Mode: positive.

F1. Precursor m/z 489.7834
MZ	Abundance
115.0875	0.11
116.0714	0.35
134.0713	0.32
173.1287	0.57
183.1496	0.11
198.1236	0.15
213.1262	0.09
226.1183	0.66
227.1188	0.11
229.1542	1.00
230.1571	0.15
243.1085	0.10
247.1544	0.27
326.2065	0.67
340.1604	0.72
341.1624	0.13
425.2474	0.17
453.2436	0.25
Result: Small ions: 116.0714 C5H10NO2+, 115.0875 C5H11N2O+. Eluted at 3.8 min.

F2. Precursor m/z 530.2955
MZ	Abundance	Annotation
120.0811	0.08	C8H10N+
127.0867	0.36	C6H11N2O+
132.1014	0.06	C6H14NO2+
155.0817	0.50	C7H11N2O2+
156.0845	0.04
183.1502	0.04	C10H19N2O+
186.1243	0.12	C8H16N3O2+
201.1238	0.04
217.1344	0.05	C13H17N2O+
229.1547	1.00	C11H21N2O3+
230.1589	0.11
233.1290	0.13	C13H17N2O2+
257.1460	0.04	C7H21N4O6+
261.1236	0.05	C14H17N2O3+
284.1262	0.23
302.1494	0.05
369.2117	0.05
397.2082	0.05
Result: [M+H]+ of C27H39N5O6; a weak lead is CCC(C)C(NC(=O)C1CCCN1C(=O)C(Cc1ccccc1)NC(=O)C1CCCN1C(=O)CN)C(=O)O or something close to it. Confidence 0.51. Eluted at 3.8 min.
Candidates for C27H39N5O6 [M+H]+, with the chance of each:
- CCC(C)C(NC(=O)C1CCCN1C(=O)C(Cc1ccccc1)NC(=O)C1CCCN1C(=O)CN)C(=O)O (0.29)
- CC(C)CC(NC(=O)C1CCCN1C(=O)C(Cc1ccccc1)NC(=O)C1CCCN1C(=O)CN)C(=O)O (0.17)
- something else (0.54)

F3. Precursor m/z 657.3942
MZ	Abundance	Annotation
116.0703	0.04	C5H10NO2+
126.0545	0.04
169.1335	0.05	C9H17N2O+
171.1497	0.12	C9H19N2O+
183.1488	0.04
197.1290	0.09	C10H17N2O2+
199.1444	0.16	C10H19N2O2+
211.1447	0.04	C11H19N2O2+
217.1319	0.04
229.1550	0.16	C11H21N2O3+
263.1393	0.51	C14H19N2O3+
264.1413	0.10
298.2131	0.04
326.2051	0.04
360.1912	1.00
361.1942	0.27
362.2016	0.05
459.2585	0.13
Result: Likely CC(C)C(N)C(=O)NC(C(=O)NC(C(=O)N1CCCC1C(=O)N1CCCC1C(=O)NC(Cc1ccccc1)C(=O)O)C(C)C)C(C)C or a close isomer (C34H52N6O7, [M+H]+). Confidence 0.70. Eluted at 3.8 min.
Candidates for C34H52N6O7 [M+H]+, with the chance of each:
- CC(C)C(N)C(=O)NC(C(=O)NC(C(=O)N1CCCC1C(=O)N1CCCC1C(=O)NC(Cc1ccccc1)C(=O)O)C(C)C)C(C)C (0.70)
- something else (0.30)

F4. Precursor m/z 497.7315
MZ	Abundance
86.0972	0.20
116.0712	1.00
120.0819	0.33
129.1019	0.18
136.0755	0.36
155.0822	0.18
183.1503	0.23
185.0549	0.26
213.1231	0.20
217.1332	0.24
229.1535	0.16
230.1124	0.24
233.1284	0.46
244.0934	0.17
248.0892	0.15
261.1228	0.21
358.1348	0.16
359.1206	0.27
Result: Small ions: 116.0712 C5H10NO2+, 86.0972 C5H12N+. Eluted at 3.8 min.

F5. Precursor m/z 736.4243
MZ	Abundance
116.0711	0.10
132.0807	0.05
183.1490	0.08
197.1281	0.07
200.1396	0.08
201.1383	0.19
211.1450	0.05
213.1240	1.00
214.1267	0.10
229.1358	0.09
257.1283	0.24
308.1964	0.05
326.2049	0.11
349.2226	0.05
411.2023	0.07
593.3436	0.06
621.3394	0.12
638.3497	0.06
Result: Small ions: 116.0711 C5H10NO2+. Eluted at 3.9 min.

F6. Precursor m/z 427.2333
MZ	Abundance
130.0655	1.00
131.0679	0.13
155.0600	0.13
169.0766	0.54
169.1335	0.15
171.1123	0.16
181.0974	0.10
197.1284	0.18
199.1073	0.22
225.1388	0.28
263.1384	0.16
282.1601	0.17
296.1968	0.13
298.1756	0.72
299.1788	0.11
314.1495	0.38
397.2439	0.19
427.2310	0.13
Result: Candidate ion formulas, none certain: C23H31N4O4+ (score 0.16, explains 95%). Eluted at 3.9 min.

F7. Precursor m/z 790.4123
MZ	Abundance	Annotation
120.0807	0.14	C8H10N+
136.0759	0.12	C8H10NO+
155.0820	0.14	C7H11N2O2+
217.1332	0.14	C13H17N2O+
229.1546	0.70	C11H21N2O3+
230.1574	0.08
233.1287	0.16	C13H17N2O2+
245.1270	0.10
261.1236	0.24	C14H17N2O3+
286.1761	0.27
383.2293	1.00
384.2306	0.26
408.1901	0.15
505.2439	0.08
530.2967	0.14
531.3020	0.07
562.2651	0.06
790.4112	0.91	C41H56N7O9+ (precursor)
Result: Likely CCC(C)C(NC(=O)C1CCCN1C(=O)CNC(=O)C1CCCN1C(=O)C(Cc1ccccc1)NC(=O)C1CCCN1C(=O)C(N)Cc1ccc(O)cc1)C(=O)O or a close isomer (C41H55N7O9, [M+H]+). Confidence 0.72. Eluted at 3.9 min.
Candidates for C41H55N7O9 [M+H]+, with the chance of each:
- CCC(C)C(NC(=O)C1CCCN1C(=O)CNC(=O)C1CCCN1C(=O)C(Cc1ccccc1)NC(=O)C1CCCN1C(=O)C(N)Cc1ccc(O)cc1)C(=O)O (0.72)
- something else (0.28)

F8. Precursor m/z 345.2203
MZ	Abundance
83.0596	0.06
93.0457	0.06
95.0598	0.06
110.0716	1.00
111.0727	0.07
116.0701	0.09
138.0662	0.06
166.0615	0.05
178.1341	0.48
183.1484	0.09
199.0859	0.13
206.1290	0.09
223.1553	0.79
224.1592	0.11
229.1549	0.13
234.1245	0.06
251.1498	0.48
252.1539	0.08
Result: Probably not a sample metabolite as such: magnesium adduct ion, MgC13H34N2O5Na+. Confidence 0.51. Eluted at 4.0 min.

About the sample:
Source given for the study: environmental samples
Mass spectrometer: maXis
Study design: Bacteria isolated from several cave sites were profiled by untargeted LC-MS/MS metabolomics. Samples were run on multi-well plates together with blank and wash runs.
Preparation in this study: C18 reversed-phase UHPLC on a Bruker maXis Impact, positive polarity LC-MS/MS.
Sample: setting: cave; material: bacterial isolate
Dataset: Cave Bacteria Metabolic Profiling
